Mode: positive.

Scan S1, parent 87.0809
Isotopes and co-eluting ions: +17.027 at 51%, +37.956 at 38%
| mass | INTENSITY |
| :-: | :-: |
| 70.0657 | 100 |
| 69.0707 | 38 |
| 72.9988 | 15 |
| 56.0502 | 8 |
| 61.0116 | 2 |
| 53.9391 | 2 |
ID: Precursor loses H2O to 69.0707. Low-mass fragments fit 69.0707 C5H9+, 56.0502 C3H6N+. RT 451 s. CE 30.

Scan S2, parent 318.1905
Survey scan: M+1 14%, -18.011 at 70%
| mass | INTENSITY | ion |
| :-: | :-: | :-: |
| 219.1347 | 100 |  |
| 72.0818 | 93 | C4H10N+ |
| 58.0659 | 57 | C3H8N+ |
| 159.1119 | 54 |  |
| 169.0871 | 52 | C9H13O3+ |
| 139.0755 | 44 | C8H11O2+ |
| 187.1080 | 39 |  |
| 86.0970 | 38 | C5H12N+ |
| 140.1441 | 37 | C9H18N+ |
| 115.0753 | 34 | C6H11O2+ |
| 111.0211 | 33 |  |
| 132.1018 | 31 | C6H14NO2+ |
| 223.0983 | 21 |  |
| 225.1125 | 17 | C12H17O4+ (C3H11NO2 lost) |
| 130.9132 | 15 |  |
| 193.9359 | 15 |  |
| 94.9142 | 14 |  |
ID: Best ion formula, uncertain: C15H28NO6+. This scan alone may not settle the call. RT 452 s. CE 30.

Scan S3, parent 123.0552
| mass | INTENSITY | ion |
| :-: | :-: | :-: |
| 123.0558 | 100 | precursor |
| 80.0503 | 10 | C5H6N+ (HNCO lost) |
| 95.0494 | 3 |  |
| 81.0707 | 3 |  |
| 96.0450 | 3 | C5H6NO+ (HCN lost) |
| 90.9037 | 2 |  |
| 79.0550 | 2 |  |
| 116.9117 | 1 |  |
ID: Likely Nicotinamide, NC(=O)c1cccnc1 or a close isomer (C6H6N2O, [M+H]+). Likely class: Pyridines and derivatives. RT 452 s. CE 30.
Ranked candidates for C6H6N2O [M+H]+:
- Nicotinamide, NC(=O)c1cccnc1, p=0.44
- Isonicotinamide, NC(=O)c1ccncc1, p=0.05
- other, p=0.51

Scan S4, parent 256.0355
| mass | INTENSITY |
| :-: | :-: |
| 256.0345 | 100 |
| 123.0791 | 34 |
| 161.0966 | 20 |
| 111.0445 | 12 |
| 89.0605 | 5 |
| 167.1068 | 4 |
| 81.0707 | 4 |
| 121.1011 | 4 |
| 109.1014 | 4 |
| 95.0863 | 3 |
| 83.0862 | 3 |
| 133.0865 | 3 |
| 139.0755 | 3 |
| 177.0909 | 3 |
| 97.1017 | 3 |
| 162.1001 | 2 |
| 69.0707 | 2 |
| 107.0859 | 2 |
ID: Low-mass fragments fit 111.0445 C6H7O2+, 107.0859 C8H11+. RT 452 s. CE 30.

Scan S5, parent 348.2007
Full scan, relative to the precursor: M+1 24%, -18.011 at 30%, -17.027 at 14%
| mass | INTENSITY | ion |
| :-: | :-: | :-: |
| 169.0869 | 100 | C9H13O3+ |
| 109.0657 | 17 | C7H9O+ |
| 136.0624 | 16 |  |
| 101.0603 | 7 | C5H9O2+ |
| 170.0904 | 5 |  |
| 123.0804 | 4 | C8H11O+ |
| 111.0444 | 3 |  |
| 127.0759 | 3 |  |
| 70.0657 | 3 |  |
| 141.0914 | 3 |  |
| 97.0654 | 3 |  |
| 267.1592 | 3 |  |
| 167.0700 | 2 |  |
| 187.0959 | 2 |  |
| 147.0653 | 2 |  |
| 86.0970 | 2 |  |
| 129.0551 | 2 |  |
| 88.0763 | 2 |  |
ID: C16H30NO7+; most likely C16H26O7 as [M+NH4]+. No structure assigned. This scan alone may not settle the call. RT 453 s. CE 30.

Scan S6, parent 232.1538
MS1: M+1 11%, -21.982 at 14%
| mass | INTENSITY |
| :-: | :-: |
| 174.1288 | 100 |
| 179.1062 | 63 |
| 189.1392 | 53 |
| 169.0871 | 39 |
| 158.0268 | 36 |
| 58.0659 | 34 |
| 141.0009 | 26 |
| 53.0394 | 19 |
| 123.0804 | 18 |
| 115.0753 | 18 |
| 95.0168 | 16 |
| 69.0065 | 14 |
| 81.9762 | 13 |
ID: Best ion formula, uncertain: C11H22NO4+. This scan alone may not settle the call. RT 453 s. CE 30.

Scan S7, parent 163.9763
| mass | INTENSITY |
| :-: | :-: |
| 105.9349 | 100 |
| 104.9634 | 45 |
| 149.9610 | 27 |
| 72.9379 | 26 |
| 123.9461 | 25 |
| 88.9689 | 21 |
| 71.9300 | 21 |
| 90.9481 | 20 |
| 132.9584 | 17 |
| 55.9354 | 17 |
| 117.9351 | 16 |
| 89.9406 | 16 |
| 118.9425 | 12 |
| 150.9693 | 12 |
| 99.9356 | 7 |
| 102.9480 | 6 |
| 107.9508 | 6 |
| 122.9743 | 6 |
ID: Likely inorganic or metal-containing ion. RT 455 s. CE 30.

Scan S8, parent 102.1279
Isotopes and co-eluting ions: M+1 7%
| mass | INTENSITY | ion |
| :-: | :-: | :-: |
| 102.1286 | 100 | precursor |
| 74.0971 | 14 | C4H12N+ (C2H4 lost) |
| 58.0659 | 6 | C3H8N+ (C3H8 lost) |
| 85.0288 | 2 |  |
| 72.0818 | 2 | C4H10N+ (C2H6 lost) |
| 87.0689 | 1 |  |
| 57.0709 | 1 | C4H9+ (C2H7N lost) |
| 60.0451 | 1 |  |
| 56.0502 | 1 |  |
ID: Likely Triethylamine, CCN(CC)CC (C6H15N, [M+H]+). Likely class: Organonitrogen compounds. RT 455 s. CE 30.
Ranked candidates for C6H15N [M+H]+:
- Triethylamine, CCN(CC)CC, p=0.76
- other, p=0.24

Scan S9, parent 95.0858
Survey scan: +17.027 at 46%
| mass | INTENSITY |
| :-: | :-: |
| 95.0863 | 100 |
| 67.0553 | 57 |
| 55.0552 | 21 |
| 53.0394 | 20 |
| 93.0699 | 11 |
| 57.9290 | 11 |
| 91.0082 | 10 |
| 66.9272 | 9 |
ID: Precursor loses C2H4 to 67.0553, C3H6 to 53.0394. Low-mass fragments fit 93.0699 C7H9+. RT 456 s. CE 30.

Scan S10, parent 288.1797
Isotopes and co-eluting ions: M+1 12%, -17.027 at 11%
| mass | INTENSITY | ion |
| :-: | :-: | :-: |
| 119.0854 | 100 | C9H11+ |
| 113.0602 | 77 | C6H9O2+ |
| 169.1224 | 43 | C10H17O2+ |
| 135.0804 | 39 | C9H11O+ |
| 107.0491 | 28 | C7H7O+ |
| 235.1312 | 20 |  |
| 253.1449 | 17 | C14H21O4+ (H2O + NH3 lost) |
| 103.0391 | 12 | C4H7O3+ |
| 123.0804 | 9 | C8H11O+ |
| 151.1120 | 7 | C10H15O+ |
| 217.1214 | 7 |  |
| 111.0810 | 7 | C7H11O+ |
| 95.0494 | 7 | C6H7O+ |
| 101.0603 | 6 | C5H9O2+ |
| 225.1124 | 6 | C12H17O4+ (C2H9NO lost) |
| 88.0763 | 6 |  |
| 207.1015 | 5 | C12H15O3+ (C2H11NO2 lost) |
| 177.0909 | 5 | C11H13O2+ |
ID: C14H26NO5+; most likely C14H22O5 as [M+NH4]+. No structure assigned. RT 457 s. CE 30.

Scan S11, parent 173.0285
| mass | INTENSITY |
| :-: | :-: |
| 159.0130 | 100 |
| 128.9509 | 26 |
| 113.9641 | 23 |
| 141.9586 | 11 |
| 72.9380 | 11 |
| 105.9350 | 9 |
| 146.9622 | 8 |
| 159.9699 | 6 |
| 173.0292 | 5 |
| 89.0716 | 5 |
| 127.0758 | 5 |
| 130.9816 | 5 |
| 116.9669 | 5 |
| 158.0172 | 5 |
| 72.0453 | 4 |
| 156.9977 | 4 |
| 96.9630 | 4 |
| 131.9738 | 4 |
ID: Likely inorganic or metal-containing ion. RT 460 s. CE 30.

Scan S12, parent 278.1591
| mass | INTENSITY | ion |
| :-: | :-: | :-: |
| 86.0970 | 100 |  |
| 115.0751 | 37 | C6H11O2+ |
| 149.0231 | 31 | C8H5O3+ |
| 97.0654 | 25 | C6H9O+ |
| 223.0762 | 18 |  |
| 125.0595 | 14 | C7H9O2+ |
| 235.1694 | 14 |  |
| 261.1856 | 8 |  |
| 69.0707 | 8 | C5H9+ |
| 236.1713 | 8 |  |
| 232.9280 | 8 |  |
| 58.0659 | 8 |  |
| 101.0603 | 7 | C5H9O2+ |
| 107.9445 | 6 |  |
| 120.0812 | 6 |  |
| 71.0340 | 5 |  |
| 57.0709 | 5 | C4H9+ |
| 75.0345 | 5 |  |
ID: Best ion formula, uncertain: C12H24NO6+. This scan alone may not settle the call. RT 461 s. CE 30.

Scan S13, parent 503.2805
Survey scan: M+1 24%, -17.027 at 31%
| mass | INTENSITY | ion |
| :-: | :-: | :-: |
| 160.0603 | 100 | C6H10NO4+ |
| 89.0605 | 5 | C4H9O2+ |
| 161.0637 | 3 |  |
| 133.0865 | 3 |  |
| 142.0500 | 2 |  |
| 468.2474 | 2 |  |
| 114.0553 | 2 |  |
| 204.0848 | 2 |  |
| 320.3751 | 1 |  |
| 217.8362 | 1 |  |
| 317.0562 | 1 |  |
ID: [M+NH4]+ of C20H39NO12; best candidate, uncertain: O=C(O)COCC(=O)NCCOCCOCCOCCOCCOCCOCCOCCO. RT 462 s. CE 30.
Ranked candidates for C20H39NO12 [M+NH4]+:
- O=C(O)COCC(=O)NCCOCCOCCOCCOCCOCCOCCOCCO, p=0.68
- O=C(O)CNC(=O)COCCOCCOCCOCCOCCOCCOCCOCCO (in silico), p=0.03
- other, p=0.29

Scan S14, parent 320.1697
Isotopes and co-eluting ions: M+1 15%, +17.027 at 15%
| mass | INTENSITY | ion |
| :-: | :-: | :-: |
| 58.0659 | 100 | C3H8N+ |
| 140.1441 | 49 | C9H18N+ |
| 97.0654 | 31 | C6H9O+ |
| 185.0807 | 30 | C9H13O4+ |
| 155.8691 | 25 |  |
| 192.8950 | 23 |  |
| 221.1142 | 22 |  |
| 121.1011 | 20 | C9H13+ |
| 118.1151 | 20 |  |
| 99.0443 | 20 | C5H7O2+ |
ID: Best ion formula, uncertain: C14H26NO7+. RT 463 s. CE 30.

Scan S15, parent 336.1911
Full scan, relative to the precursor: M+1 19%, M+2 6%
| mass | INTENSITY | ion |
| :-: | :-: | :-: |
| 72.0817 | 100 | C4H10N+ |
| 143.1173 | 88 |  |
| 166.0870 | 74 | C9H12NO2+ |
| 237.1241 | 44 | C12H17N2O3+ (C5H9NO lost) |
| 171.1132 | 34 | C8H15N2O2+ |
| 58.0660 | 26 | C3H8N+ |
| 120.0808 | 24 | C8H10N+ |
| 88.0763 | 20 | C4H10NO+ |
| 70.1035 | 14 |  |
| 140.1441 | 14 | C9H18N+ |
| 101.0603 | 9 | C5H9O2+ |
| 97.0654 | 8 | C6H9O+ |
| 115.0765 | 6 | C6H11O2+ |
| 177.8781 | 6 |  |
| 167.0905 | 6 |  |
| 228.8750 | 5 |  |
| 85.0593 | 5 |  |
| 123.0804 | 5 | C8H11O+ |
ID: [M+H]+ of C17H25N3O4; a weak lead is Ala-Val-Phe, CC(N)C(=O)NC(C(=O)NC(Cc1ccccc1)C(=O)O)C(C)C or something close to it. Likely class: Polypeptides. RT 463 s. CE 30.
Ranked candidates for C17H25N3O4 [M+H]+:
- Ala-Val-Phe, CC(N)C(=O)NC(C(=O)NC(Cc1ccccc1)C(=O)O)C(C)C, p=0.25
- Val-Ala-Phe, CC(NC(=O)C(N)C(C)C)C(=O)NC(Cc1ccccc1)C(=O)O, p=0.07
- other, p=0.68

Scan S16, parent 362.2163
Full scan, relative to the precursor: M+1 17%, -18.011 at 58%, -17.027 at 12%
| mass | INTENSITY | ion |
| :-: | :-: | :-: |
| 169.0869 | 100 | C9H13O3+ |
| 88.0763 | 26 |  |
| 101.0603 | 23 | C5H9O2+ |
| 183.1003 | 21 |  |
| 109.0658 | 21 | C7H9O+ |
| 103.0401 | 18 | C4H7O3+ |
| 123.0804 | 17 | C8H11O+ |
| 201.0766 | 17 | C9H13O5+ |
| 181.0867 | 16 | C10H13O3+ |
| 58.0659 | 15 |  |
| 113.0602 | 12 | C6H9O2+ |
| 207.1354 | 12 |  |
| 125.0595 | 12 | C7H9O2+ |
| 121.1023 | 11 | C9H13+ |
| 281.1368 | 11 |  |
| 97.0654 | 11 | C6H9O+ |
ID: Best ion formula, uncertain: C17H32NO7+. RT 463 s. CE 30.

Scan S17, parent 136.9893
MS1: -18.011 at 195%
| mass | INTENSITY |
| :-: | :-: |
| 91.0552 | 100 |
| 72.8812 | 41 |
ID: Reads as iron adduct ion (FeC2H9O3+). This scan alone may not settle the call. RT 463 s. CE 30.

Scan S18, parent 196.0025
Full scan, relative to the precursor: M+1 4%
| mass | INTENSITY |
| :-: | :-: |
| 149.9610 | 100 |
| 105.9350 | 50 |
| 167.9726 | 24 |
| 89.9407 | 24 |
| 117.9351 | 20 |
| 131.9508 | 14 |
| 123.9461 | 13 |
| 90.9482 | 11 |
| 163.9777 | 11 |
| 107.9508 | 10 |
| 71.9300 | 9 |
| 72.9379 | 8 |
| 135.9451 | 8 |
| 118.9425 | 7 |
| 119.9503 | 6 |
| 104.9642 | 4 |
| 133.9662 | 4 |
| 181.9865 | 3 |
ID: Likely inorganic or metal-containing ion. RT 464 s. CE 30.

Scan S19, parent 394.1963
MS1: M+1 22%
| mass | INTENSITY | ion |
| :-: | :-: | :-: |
| 72.0818 | 100 | C4H10N+ |
| 201.1226 | 91 |  |
| 277.1162 | 35 |  |
| 102.0553 | 20 | C4H8NO2+ |
| 229.1185 | 20 | C10H17N2O4+ |
| 166.0870 | 18 | C9H12NO2+ |
| 231.1148 | 13 |  |
| 120.0807 | 9 | C8H10N+ |
| 183.1120 | 7 |  |
| 58.0659 | 5 | C3H8N+ |
| 381.8199 | 5 |  |
| 202.1273 | 4 |  |
| 84.0447 | 4 |  |
| 340.8185 | 3 |  |
| 140.1441 | 3 |  |
| 350.8015 | 2 |  |
| 230.1214 | 2 |  |
| 119.9490 | 2 |  |
ID: [M+H]+ of C19H27N3O6; a weak lead is Val-Glu-Phe, CC(C)C(N)C(=O)NC(CCC(=O)O)C(=O)NC(Cc1ccccc1)C(=O)O or something close to it. Likely class: Carboxylic acids and derivatives. RT 467 s. CE 30.
Ranked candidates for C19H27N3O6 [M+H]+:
- Val-Glu-Phe, CC(C)C(N)C(=O)NC(CCC(=O)O)C(=O)NC(Cc1ccccc1)C(=O)O, p=0.68
- other, p=0.32

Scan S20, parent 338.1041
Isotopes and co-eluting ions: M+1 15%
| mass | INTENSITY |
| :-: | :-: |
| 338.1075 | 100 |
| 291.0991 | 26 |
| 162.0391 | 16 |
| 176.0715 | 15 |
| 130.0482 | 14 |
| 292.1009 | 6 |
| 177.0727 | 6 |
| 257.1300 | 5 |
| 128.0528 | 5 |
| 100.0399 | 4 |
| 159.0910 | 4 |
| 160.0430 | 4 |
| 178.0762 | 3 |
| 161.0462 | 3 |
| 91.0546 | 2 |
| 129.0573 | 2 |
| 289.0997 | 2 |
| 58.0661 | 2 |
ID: Low-mass fragments fit 100.0399 C4H6NO2+, 91.0546 C7H7+. RT 468 s. CE 30.

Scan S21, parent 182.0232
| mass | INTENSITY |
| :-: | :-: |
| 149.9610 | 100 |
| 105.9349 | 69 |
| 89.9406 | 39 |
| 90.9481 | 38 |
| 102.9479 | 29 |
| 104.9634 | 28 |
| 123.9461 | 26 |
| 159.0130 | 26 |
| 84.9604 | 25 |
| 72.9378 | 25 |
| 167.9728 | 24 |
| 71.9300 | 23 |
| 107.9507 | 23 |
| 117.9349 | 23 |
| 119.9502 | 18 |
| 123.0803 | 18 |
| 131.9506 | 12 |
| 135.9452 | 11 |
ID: Best ion formula, uncertain: C11H4NO2+. May be an in-source fragment. Some main peaks are unassigned, so the spectrum may be mixed. RT 469 s. CE 30.

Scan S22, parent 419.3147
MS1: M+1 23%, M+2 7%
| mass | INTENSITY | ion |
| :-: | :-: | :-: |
| 71.0863 | 100 | C5H11+ |
| 149.0231 | 80 | C8H5O3+ |
| 85.1017 | 53 | C6H13+ |
| 57.0709 | 44 | C4H9+ |
| 273.0525 | 12 |  |
| 391.0630 | 11 |  |
| 285.0713 | 10 |  |
| 215.0483 | 6 |  |
| 291.0671 | 6 |  |
| 150.0274 | 5 |  |
| 347.0738 | 4 |  |
| 167.0351 | 3 |  |
| 255.0426 | 3 |  |
| 233.0595 | 2 |  |
| 86.1053 | 2 |  |
| 72.0899 | 2 |  |
| 88.0763 | 2 |  |
| 229.0656 | 2 |  |
ID: C26H43O4+; most likely C26H42O4 as [M+H]+. No structure assigned. The call may need more than this one scan. RT 469 s. CE 30.

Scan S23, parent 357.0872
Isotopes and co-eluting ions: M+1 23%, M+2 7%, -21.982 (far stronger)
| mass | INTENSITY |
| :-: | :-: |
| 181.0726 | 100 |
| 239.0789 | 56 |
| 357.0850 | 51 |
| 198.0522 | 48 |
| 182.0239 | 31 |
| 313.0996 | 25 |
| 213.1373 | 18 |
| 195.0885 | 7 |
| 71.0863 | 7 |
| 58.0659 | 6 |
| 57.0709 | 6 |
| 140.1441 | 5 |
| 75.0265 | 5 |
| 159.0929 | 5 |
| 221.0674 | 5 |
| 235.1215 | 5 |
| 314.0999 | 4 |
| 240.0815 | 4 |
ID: Precursor loses CO2 to 313.0996. Low-mass fragments fit 140.1441 C9H18N+, 71.0863 C5H11+, 58.0659 C3H8N+. RT 469 s. CE 30.

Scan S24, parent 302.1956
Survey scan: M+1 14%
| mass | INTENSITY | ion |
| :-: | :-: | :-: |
| 58.0659 | 100 | C3H8N+ |
| 140.1440 | 57 | C9H18N+ |
| 70.0501 | 27 |  |
| 143.1174 | 25 |  |
| 221.1173 | 18 | C13H17O3+ (C2H11NO2 lost) |
| 267.1219 | 17 |  |
| 239.1282 | 13 | C13H19O4+ (C2H9NO lost) |
| 111.0799 | 10 | C7H11O+ |
| 149.1458 | 10 |  |
| 86.0970 | 9 | C5H12N+ |
| 57.0705 | 9 | C4H9+ |
| 241.7270 | 9 |  |
| 120.8915 | 9 |  |
| 244.7675 | 8 |  |
| 130.8394 | 8 |  |
ID: Ion formula C15H28NO5+; adduct and structure open. This scan alone may not settle the call. RT 471 s. CE 30.

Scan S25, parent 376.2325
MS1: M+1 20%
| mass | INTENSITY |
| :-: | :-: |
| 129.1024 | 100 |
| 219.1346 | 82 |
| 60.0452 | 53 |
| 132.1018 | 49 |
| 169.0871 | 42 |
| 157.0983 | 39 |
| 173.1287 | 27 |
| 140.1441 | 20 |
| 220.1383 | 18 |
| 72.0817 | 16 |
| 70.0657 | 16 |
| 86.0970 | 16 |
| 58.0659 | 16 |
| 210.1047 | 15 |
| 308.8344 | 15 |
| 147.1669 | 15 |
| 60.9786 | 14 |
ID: Best ion formula, uncertain: C18H34NO7+. The call may need more than this one scan. Some main peaks are unassigned, so the spectrum may be mixed. RT 471 s. CE 30.

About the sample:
Organism or sample type: Homo sapiens
Mass spectrometer: Agilent 6545 QTOF
Preparation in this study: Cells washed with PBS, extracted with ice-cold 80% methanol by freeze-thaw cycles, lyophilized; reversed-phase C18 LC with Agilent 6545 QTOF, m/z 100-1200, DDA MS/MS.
Strain: MDA-MB-231
Genotype: KDM2B knockdown (shKDM2B)
Extract: 80% methanol
Material: breast cancer cells
Run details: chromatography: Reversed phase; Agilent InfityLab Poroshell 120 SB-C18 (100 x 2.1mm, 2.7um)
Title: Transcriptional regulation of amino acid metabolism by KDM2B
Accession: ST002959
